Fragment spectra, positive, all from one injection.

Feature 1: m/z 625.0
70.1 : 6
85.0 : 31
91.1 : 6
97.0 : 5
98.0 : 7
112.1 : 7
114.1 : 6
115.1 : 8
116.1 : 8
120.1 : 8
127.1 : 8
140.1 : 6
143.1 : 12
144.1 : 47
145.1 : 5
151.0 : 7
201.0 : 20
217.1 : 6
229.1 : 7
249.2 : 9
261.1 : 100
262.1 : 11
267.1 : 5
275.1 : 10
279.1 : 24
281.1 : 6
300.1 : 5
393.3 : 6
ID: Reads as inorganic or metal-containing ion. This scan alone may not settle the call. (p = 0.78). Eluted at 167 s.

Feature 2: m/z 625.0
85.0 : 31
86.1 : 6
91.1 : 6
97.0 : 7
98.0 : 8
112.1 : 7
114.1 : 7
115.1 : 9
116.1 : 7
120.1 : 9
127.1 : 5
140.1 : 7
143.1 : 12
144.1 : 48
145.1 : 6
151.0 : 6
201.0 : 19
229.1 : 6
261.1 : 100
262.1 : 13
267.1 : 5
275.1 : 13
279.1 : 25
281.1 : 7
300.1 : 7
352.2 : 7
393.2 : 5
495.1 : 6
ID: Reads as inorganic or metal-containing ion. This scan alone may not settle the call. (p = 0.78). Eluted at 167 s.

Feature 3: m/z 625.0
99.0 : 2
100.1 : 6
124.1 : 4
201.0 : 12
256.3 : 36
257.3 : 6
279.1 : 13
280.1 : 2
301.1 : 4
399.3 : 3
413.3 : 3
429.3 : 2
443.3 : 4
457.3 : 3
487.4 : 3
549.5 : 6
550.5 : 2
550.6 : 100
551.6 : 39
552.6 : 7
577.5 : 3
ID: Reads as siloxane background ion. This scan alone may not settle the call. (p = 0.93). Eluted at 747 s.

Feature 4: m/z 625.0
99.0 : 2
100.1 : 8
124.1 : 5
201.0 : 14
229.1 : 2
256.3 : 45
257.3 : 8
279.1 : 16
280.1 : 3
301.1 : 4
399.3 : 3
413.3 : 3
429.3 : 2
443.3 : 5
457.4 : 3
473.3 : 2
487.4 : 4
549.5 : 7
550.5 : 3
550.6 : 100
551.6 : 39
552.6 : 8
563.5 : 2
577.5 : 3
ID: Reads as siloxane background ion. This scan alone may not settle the call. (p = 0.93). Eluted at 747 s.

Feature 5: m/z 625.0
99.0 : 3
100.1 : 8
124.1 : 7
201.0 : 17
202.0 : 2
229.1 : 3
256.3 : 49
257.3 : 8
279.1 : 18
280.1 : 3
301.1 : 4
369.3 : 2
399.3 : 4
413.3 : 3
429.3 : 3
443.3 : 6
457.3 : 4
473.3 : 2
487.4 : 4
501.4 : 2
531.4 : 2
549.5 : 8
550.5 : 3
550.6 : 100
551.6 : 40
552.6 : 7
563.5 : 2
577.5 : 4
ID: Reads as siloxane background ion. This scan alone may not settle the call. (p = 0.93). Eluted at 747 s.

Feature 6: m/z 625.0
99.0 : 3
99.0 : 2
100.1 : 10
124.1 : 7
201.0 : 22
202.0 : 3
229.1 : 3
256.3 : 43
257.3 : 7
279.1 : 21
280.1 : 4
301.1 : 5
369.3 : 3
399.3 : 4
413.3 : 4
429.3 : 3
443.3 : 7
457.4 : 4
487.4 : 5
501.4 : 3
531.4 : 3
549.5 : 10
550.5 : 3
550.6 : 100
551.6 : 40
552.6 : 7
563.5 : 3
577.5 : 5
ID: Reads as siloxane background ion. This scan alone may not settle the call. (p = 0.93). Eluted at 748 s.

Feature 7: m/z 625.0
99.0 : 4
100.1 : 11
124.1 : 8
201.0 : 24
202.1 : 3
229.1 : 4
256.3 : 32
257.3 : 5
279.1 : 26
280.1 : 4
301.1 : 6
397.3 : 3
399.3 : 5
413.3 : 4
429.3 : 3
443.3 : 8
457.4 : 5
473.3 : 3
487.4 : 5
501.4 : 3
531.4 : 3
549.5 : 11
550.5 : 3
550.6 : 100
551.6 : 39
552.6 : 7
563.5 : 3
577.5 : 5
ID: Reads as siloxane background ion. This scan alone may not settle the call. (p = 0.93). Eluted at 748 s.

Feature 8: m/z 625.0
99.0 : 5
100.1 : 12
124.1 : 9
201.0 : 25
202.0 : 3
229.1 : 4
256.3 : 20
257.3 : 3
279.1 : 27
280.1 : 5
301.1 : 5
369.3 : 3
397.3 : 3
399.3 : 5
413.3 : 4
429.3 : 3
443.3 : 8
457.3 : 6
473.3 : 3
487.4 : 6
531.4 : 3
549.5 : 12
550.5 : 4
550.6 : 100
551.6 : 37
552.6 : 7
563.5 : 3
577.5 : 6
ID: Reads as siloxane background ion. This scan alone may not settle the call. (p = 0.93). Eluted at 748 s.

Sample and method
Source given for the study: cover crops
Run details: setting: hydroponic; material: root exudate; method: UPLC T3 column, positive mode, Q-TOF DIA
Project: CoverCrop RootExudates LCMS/MS DIA
MassIVE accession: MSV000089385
